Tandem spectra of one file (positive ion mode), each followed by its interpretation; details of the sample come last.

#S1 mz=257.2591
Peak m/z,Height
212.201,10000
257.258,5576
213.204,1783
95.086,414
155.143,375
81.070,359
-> Likely N-[3-(dimethylamino)propyl]decanamide, CCCCCCCCCC(=O)NCCCN(C)C (C15H32N2O, [M+H]+). Retention 3.8 min.
Peak assignments: 95.086 = C7H11+ (loss of C8H22N2O) | 212.201 = C13H26NO+ (loss of C2H7N) | 257.258 = precursor
Candidates for C15H32N2O [M+H]+, with the chance of each: 78% N-[3-(dimethylamino)propyl]decanamide, CCCCCCCCCC(=O)NCCCN(C)C | 22% none of these

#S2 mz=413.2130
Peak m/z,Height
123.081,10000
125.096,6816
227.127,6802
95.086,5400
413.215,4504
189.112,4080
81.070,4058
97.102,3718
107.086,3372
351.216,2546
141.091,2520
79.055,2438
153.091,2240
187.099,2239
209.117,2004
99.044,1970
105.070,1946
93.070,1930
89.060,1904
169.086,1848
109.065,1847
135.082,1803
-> Fragments with one fitting formula: 169.086 C9H13O3+, 141.091 C8H13O2+, 125.096 C8H13O+, 123.081 C8H11O+, 109.065 C7H9O+, 107.086 C8H11+, 105.070 C8H9+, 99.044 C5H7O2+, 97.102 C7H13+, 95.086 C7H11+, 93.070 C7H9+, 89.060 C4H9O2+, 81.070 C6H9+, 79.055 C6H7+. Often a marker: 89.060 (polyethylene glycol unit); isomers are possible. Ranked ion formulas (unconfirmed): C16H33N2O10+, score 0.22. Retention 3.8 min.

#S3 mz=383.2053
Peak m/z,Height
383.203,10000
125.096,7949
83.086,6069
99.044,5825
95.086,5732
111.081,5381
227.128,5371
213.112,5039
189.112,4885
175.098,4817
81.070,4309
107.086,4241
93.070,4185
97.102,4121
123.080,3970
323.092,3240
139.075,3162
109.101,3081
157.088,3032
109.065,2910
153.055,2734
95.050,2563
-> Best ion formula, uncertain: C18H32NaO7+. This spectrum alone may not be enough to confirm it. Retention 3.8 min.
Peak assignments: 81.070 = C6H9+ | 83.086 = C6H11+ | 93.070 = C7H9+ | 95.050 = C6H7O+ | 95.086 = C7H11+ | 97.102 = C7H13+ | 99.044 = C5H7O2+ | 107.086 = C8H11+ | 109.065 = C7H9O+ | 109.101 = C8H13+ | 111.081 = C7H11O+ | 123.080 = C8H11O+ | 125.096 = C8H13O+ | 139.075 = C8H11O2+ | 153.055 = C8H9O3+ | 189.112 = C9H17O4+ (loss of C9H15NaO3) | 213.112 = C11H17O4+ (loss of C7H15NaO3) | 227.128 = C12H19O4+ (loss of C6H13NaO3) | 383.203 = precursor
Candidates for C18H32O7 [M+Na]+, with the chance of each: 36% Tributyl citrate, CCCCOC(=O)CC(O)(CC(=O)OCCCC)C(=O)OCCCC | 64% none of these

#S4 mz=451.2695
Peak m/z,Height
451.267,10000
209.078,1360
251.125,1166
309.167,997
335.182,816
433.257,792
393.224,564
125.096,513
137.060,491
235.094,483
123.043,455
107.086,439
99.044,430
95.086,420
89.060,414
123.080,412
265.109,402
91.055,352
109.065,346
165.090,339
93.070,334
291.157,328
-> Fragments with one fitting formula: 125.096 C8H13O+, 123.080 C8H11O+, 109.065 C7H9O+, 107.086 C8H11+, 99.044 C5H7O2+, 95.086 C7H11+, 93.070 C7H9+, 91.055 C7H7+, 89.060 C4H9O2+. Often a marker: 91.055 (benzyl or tropylium), 89.060 (polyethylene glycol unit); isomers are possible. Retention 3.8 min.

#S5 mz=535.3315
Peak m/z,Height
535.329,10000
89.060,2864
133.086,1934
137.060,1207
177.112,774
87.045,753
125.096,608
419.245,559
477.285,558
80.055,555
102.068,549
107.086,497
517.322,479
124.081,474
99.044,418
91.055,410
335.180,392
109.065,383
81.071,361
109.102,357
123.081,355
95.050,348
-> Precursor loses H2O to 517.322. Fragments with one fitting formula: 125.096 C8H13O+, 123.081 C8H11O+, 109.102 C8H13+, 109.065 C7H9O+, 107.086 C8H11+, 99.044 C5H7O2+, 95.050 C6H7O+, 91.055 C7H7+, 89.060 C4H9O2+, 87.045 C4H7O2+, 81.071 C6H9+. Often a marker: 89.060 (polyethylene glycol unit); isomers are possible. Retention 3.8 min.

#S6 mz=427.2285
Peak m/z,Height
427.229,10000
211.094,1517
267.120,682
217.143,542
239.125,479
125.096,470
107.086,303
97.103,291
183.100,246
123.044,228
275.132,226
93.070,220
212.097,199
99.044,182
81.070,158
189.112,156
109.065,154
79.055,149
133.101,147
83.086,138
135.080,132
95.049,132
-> Best ion formula, uncertain: C20H36NaO8+. Retention 3.8 min.
Peak assignments: 79.055 = C6H7+ | 81.070 = C6H9+ | 83.086 = C6H11+ | 93.070 = C7H9+ | 95.049 = C6H7O+ | 99.044 = C5H7O2+ | 107.086 = C8H11+ | 109.065 = C7H9O+ | 123.044 = C7H7O2+ | 125.096 = C8H13O+ | 135.080 = C9H11O+ | 183.100 = C8H16NaO3+ | 189.112 = C9H17O4+ | 211.094 = C9H16NaO4+ | 217.143 = C11H21O4+ | 239.125 = C11H20NaO4+ (loss of C9H16O4) | 267.120 = C12H20NaO5+ (loss of C8H16O3) | 427.229 = precursor

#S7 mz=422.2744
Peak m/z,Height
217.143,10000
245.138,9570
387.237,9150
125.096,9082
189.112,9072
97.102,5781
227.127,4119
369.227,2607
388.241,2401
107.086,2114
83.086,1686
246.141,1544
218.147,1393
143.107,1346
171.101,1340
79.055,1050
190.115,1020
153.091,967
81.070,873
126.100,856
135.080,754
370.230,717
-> Best ion formula, uncertain: C20H40NO8+. Retention 3.8 min.
Peak assignments: 79.055 = C6H7+ | 81.070 = C6H9+ | 83.086 = C6H11+ | 97.102 = C7H13+ | 107.086 = C8H11+ | 125.096 = C8H13O+ | 135.080 = C9H11O+ | 143.107 = C8H15O2+ | 153.091 = C9H13O2+ | 171.101 = C9H15O3+ | 189.112 = C9H17O4+ | 217.143 = C11H21O4+ | 227.127 = C12H19O4+ (loss of C8H21NO4) | 245.138 = C12H21O5+ (loss of C8H19NO3) | 369.227 = C20H33O6+ (loss of 2 H2O + NH3) | 387.237 = C20H35O7+ (loss of H2O + NH3)

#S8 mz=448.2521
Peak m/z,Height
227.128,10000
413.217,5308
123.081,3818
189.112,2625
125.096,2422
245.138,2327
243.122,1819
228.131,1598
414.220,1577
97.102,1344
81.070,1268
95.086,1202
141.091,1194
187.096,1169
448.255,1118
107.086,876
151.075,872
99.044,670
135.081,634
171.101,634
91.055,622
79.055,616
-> Best ion formula, uncertain: C21H38NO9+. Retention 3.8 min.
Peak assignments: 79.055 = C6H7+ | 81.070 = C6H9+ | 91.055 = C7H7+ | 95.086 = C7H11+ | 97.102 = C7H13+ | 99.044 = C5H7O2+ | 107.086 = C8H11+ | 123.081 = C8H11O+ | 125.096 = C8H13O+ | 135.081 = C9H11O+ | 141.091 = C8H13O2+ | 151.075 = C9H11O2+ | 171.101 = C9H15O3+ | 187.096 = C9H15O4+ | 189.112 = C9H17O4+ | 227.128 = C12H19O4+ | 243.122 = C12H19O5+ | 245.138 = C12H21O5+ | 413.217 = C21H33O8+ (loss of H2O + NH3) | 448.255 = precursor

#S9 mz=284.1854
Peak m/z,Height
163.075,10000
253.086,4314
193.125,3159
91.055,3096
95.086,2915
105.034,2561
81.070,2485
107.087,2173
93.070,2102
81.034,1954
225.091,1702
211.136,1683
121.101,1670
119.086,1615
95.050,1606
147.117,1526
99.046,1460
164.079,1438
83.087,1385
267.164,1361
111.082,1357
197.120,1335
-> Likely formula C15H22O4 ([M+NH4]+, ion C15H26NO4+). Retention 3.8 min.

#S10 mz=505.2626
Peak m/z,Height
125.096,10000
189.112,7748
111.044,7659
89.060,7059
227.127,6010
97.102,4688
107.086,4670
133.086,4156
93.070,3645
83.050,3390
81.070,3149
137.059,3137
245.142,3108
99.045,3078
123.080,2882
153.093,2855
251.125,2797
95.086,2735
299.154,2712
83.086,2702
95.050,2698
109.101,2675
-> Best ion formula, uncertain: C22H42NaO11+. This spectrum alone may not be enough to confirm it. Retention 3.9 min.
Peak assignments: 81.070 = C6H9+ | 83.050 = C5H7O+ | 83.086 = C6H11+ | 89.060 = C4H9O2+ | 93.070 = C7H9+ | 95.050 = C6H7O+ | 95.086 = C7H11+ | 97.102 = C7H13+ | 107.086 = C8H11+ | 109.101 = C8H13+ | 111.044 = C6H7O2+ | 123.080 = C8H11O+ | 125.096 = C8H13O+ | 137.059 = C8H9O2+ | 189.112 = C9H17O4+ | 251.125 = C12H20NaO4+
Candidates for C22H42O11 [M+Na]+, with the chance of each: 21% C=CCOCCOCCOCCOCCOCCOCCOCCOCCOCCC(=O)O | 3% O=C(O)CCOCCOCCOCCOCCOCCOCCOCCOC1CCCCO1 | 76% none of these

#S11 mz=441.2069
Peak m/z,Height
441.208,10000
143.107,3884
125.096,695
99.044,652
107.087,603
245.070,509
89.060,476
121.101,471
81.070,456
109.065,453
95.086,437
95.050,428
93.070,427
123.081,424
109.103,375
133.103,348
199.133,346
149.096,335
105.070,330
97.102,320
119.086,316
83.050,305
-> Best ion formula, uncertain: C20H34NaO9+. Retention 3.9 min.
Peak assignments: 81.070 = C6H9+ | 83.050 = C5H7O+ | 89.060 = C4H9O2+ | 93.070 = C7H9+ | 95.050 = C6H7O+ | 95.086 = C7H11+ | 97.102 = C7H13+ | 99.044 = C5H7O2+ | 105.070 = C8H9+ | 109.065 = C7H9O+ | 119.086 = C9H11+ | 121.101 = C9H13+ | 123.081 = C8H11O+ | 125.096 = C8H13O+ | 143.107 = C8H15O2+ | 149.096 = C10H13O+ | 199.133 = C11H19O3+ | 441.208 = precursor

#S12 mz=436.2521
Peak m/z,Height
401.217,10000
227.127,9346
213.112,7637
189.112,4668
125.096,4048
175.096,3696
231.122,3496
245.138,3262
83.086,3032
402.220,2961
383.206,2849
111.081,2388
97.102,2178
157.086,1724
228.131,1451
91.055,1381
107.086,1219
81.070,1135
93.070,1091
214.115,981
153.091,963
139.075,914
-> Best ion formula, uncertain: C20H38NO9+. Retention 3.9 min.
Peak assignments: 81.070 = C6H9+ | 83.086 = C6H11+ | 91.055 = C7H7+ | 93.070 = C7H9+ | 97.102 = C7H13+ | 107.086 = C8H11+ | 111.081 = C7H11O+ | 125.096 = C8H13O+ | 139.075 = C8H11O2+ | 153.091 = C9H13O2+ | 157.086 = C8H13O3+ | 175.096 = C8H15O4+ | 189.112 = C9H17O4+ | 213.112 = C11H17O4+ | 227.127 = C12H19O4+ | 383.206 = C20H31O7+ (loss of 2 H2O + NH3) | 401.217 = C20H33O8+ (loss of H2O + NH3)

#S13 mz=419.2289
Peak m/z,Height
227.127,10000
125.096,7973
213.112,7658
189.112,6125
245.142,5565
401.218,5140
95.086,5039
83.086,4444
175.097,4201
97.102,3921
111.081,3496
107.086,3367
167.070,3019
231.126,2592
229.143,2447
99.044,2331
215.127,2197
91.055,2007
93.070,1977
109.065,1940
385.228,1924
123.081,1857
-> Fragments with one fitting formula: 125.096 C8H13O+, 123.081 C8H11O+, 111.081 C7H11O+, 109.065 C7H9O+, 107.086 C8H11+, 99.044 C5H7O2+, 97.102 C7H13+, 95.086 C7H11+, 93.070 C7H9+, 91.055 C7H7+, 83.086 C6H11+. Often a marker: 91.055 (benzyl or tropylium); isomers are possible. Ranked ion formulas (unconfirmed): C21H31N4O5+, score 0.41. Retention 3.9 min.

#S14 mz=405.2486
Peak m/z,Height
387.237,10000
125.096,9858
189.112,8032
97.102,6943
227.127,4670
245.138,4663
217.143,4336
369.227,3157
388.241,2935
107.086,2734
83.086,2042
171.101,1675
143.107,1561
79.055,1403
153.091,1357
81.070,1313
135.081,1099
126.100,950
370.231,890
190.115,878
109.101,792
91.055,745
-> Best ion formula, uncertain: C20H37O8+. Retention 3.9 min.
Peak assignments: 79.055 = C6H7+ | 81.070 = C6H9+ | 83.086 = C6H11+ | 91.055 = C7H7+ | 97.102 = C7H13+ | 107.086 = C8H11+ | 109.101 = C8H13+ | 125.096 = C8H13O+ | 135.081 = C9H11O+ | 143.107 = C8H15O2+ | 153.091 = C9H13O2+ | 171.101 = C9H15O3+ | 189.112 = C9H17O4+ | 217.143 = C11H21O4+ (loss of C9H16O4) | 227.127 = C12H19O4+ (loss of C8H18O4) | 245.138 = C12H21O5+ (loss of C8H16O3) | 369.227 = C20H33O6+ (loss of 2 H2O) | 387.237 = C20H35O7+ (loss of H2O)

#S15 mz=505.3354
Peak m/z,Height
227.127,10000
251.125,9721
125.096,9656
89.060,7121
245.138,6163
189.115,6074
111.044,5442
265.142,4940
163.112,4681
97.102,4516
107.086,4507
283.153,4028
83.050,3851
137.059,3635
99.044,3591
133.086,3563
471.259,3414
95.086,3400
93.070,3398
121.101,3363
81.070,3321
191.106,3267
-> Fragments with one fitting formula: 125.096 C8H13O+, 121.101 C9H13+, 111.044 C6H7O2+, 107.086 C8H11+, 99.044 C5H7O2+, 97.102 C7H13+, 95.086 C7H11+, 93.070 C7H9+, 89.060 C4H9O2+, 83.050 C5H7O+, 81.070 C6H9+. Often a marker: 89.060 (polyethylene glycol unit); isomers are possible. Retention 3.9 min.

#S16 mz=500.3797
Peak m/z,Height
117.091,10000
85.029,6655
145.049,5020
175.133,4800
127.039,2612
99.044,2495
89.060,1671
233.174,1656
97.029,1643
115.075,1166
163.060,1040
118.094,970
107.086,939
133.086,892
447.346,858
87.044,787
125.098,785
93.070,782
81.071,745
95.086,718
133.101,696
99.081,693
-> [M+NH4]+ of C24H50O9; a weak lead is PPG (8), CC(O)COC(C)COC(C)COC(C)COC(C)COC(C)COC(C)COC(C)CO or something close to it. Retention 3.9 min.
Peak assignments: 81.071 = C6H9+ | 85.029 = C4H5O2+ | 87.044 = C4H7O2+ | 89.060 = C4H9O2+ | 93.070 = C7H9+ | 95.086 = C7H11+ | 97.029 = C5H5O2+ | 99.044 = C5H7O2+ | 99.081 = C6H11O+ | 107.086 = C8H11+ | 115.075 = C6H11O2+ | 117.091 = C6H13O2+ | 127.039 = C6H7O3+ | 145.049 = C6H9O4+ | 163.060 = C6H11O5+ | 175.133 = C9H19O3+ | 233.174 = C12H25O4+
Candidates for C24H50O9 [M+NH4]+, with the chance of each: 18% PPG (8), CC(O)COC(C)COC(C)COC(C)COC(C)COC(C)COC(C)COC(C)CO | 4% OCCCOCCCOCCCOCCCOCCCOCCCOCCCOCCCO | 78% none of these

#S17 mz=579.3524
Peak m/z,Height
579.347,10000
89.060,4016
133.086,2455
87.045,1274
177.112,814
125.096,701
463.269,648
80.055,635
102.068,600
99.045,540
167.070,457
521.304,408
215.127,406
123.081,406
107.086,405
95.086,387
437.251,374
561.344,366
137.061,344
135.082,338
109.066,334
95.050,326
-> Fragments with one fitting formula: 125.096 C8H13O+, 123.081 C8H11O+, 107.086 C8H11+, 99.045 C5H7O2+, 95.086 C7H11+, 89.060 C4H9O2+, 87.045 C4H7O2+. Often a marker: 89.060 (polyethylene glycol unit); isomers are possible. Retention 3.9 min.

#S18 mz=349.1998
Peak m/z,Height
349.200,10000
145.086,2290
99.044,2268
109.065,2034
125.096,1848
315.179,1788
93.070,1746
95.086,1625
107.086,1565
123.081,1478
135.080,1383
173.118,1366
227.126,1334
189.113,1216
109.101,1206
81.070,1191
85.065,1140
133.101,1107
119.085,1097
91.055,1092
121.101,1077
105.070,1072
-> Ion formula C20H29O5+; adduct and structure open. This scan alone may not settle the call. Retention 3.9 min.
Peak assignments: 81.070 = C6H9+ | 85.065 = C5H9O+ | 91.055 = C7H7+ | 93.070 = C7H9+ | 95.086 = C7H11+ | 99.044 = C5H7O2+ | 105.070 = C8H9+ | 107.086 = C8H11+ | 109.065 = C7H9O+ | 109.101 = C8H13+ | 119.085 = C9H11+ | 121.101 = C9H13+ | 123.081 = C8H11O+ | 125.096 = C8H13O+ | 135.080 = C9H11O+ | 145.086 = C7H13O3+ | 173.118 = C9H17O3+ (loss of C11H12O2) | 189.113 = C9H17O4+ (loss of C11H12O) | 349.200 = precursor

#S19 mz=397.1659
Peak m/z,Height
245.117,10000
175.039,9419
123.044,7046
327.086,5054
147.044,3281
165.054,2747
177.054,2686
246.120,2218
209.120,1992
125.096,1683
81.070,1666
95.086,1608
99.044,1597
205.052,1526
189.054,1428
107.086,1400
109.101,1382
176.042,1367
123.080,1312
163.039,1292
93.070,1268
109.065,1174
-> Fragments with one fitting formula: 125.096 C8H13O+, 123.080 C8H11O+, 123.044 C7H7O2+, 109.101 C8H13+, 109.065 C7H9O+, 107.086 C8H11+, 99.044 C5H7O2+, 95.086 C7H11+, 93.070 C7H9+, 81.070 C6H9+. Retention 3.9 min.

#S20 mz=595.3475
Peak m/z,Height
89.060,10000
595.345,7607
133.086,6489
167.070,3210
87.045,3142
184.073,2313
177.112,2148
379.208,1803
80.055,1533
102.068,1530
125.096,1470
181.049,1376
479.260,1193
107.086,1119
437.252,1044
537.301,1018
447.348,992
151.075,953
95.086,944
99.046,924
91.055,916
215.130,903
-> Fragments with one fitting formula: 125.096 C8H13O+, 107.086 C8H11+, 95.086 C7H11+, 89.060 C4H9O2+, 87.045 C4H7O2+. Often a marker: 89.060 (polyethylene glycol unit); isomers are possible. Retention 3.9 min.

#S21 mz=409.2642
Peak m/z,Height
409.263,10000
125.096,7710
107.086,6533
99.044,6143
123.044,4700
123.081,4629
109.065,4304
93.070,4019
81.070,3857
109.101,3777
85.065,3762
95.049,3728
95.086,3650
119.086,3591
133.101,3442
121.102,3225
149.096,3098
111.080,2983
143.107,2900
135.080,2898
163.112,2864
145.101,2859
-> Fragments with one fitting formula: 163.112 C11H15O+, 149.096 C10H13O+, 145.101 C11H13+, 143.107 C8H15O2+, 135.080 C9H11O+, 125.096 C8H13O+, 123.081 C8H11O+, 121.102 C9H13+, 119.086 C9H11+, 111.080 C7H11O+, 109.101 C8H13+, 109.065 C7H9O+, 107.086 C8H11+, 99.044 C5H7O2+, 95.086 C7H11+, 95.049 C6H7O+, 93.070 C7H9+, 85.065 C5H9O+, 81.070 C6H9+. Retention 3.9 min.

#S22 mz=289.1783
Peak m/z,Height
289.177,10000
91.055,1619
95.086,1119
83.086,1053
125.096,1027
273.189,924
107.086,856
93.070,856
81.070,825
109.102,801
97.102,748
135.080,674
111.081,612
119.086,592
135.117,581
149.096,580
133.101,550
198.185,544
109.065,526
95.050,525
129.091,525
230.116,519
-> Fragments with one fitting formula: 135.117 C10H15+, 135.080 C9H11O+, 129.091 C7H13O2+, 125.096 C8H13O+, 119.086 C9H11+, 111.081 C7H11O+, 109.102 C8H13+, 109.065 C7H9O+, 107.086 C8H11+, 97.102 C7H13+, 95.086 C7H11+, 95.050 C6H7O+, 93.070 C7H9+, 91.055 C7H7+, 83.086 C6H11+, 81.070 C6H9+. Often a marker: 91.055 (benzyl or tropylium); isomers are possible. Retention 3.9 min.

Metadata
Source given for the study: environmental samples
Mass spectrometer: Q Exactive
Extract: 50% ethanol swab
Setting: roommates apartment
Material: surface swab
Study: MS Human Habitat Group 4
